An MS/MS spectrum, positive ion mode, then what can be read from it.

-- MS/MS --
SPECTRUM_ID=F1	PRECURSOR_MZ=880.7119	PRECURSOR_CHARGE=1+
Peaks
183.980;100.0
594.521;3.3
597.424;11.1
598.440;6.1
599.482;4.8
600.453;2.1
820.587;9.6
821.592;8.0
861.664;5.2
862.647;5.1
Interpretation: Probably PC O-44:4, C52H98NO7P, as [M+H]+. A better scan would help confirm this. Estimated probability 0.77. Eluted at 24.6 min.

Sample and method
Source: Homo sapiens
Mass spectrometer: LTQ Velos ETD
Material: blood plasma
Method: LC-MS/MS lipidomics positive mode
Clinical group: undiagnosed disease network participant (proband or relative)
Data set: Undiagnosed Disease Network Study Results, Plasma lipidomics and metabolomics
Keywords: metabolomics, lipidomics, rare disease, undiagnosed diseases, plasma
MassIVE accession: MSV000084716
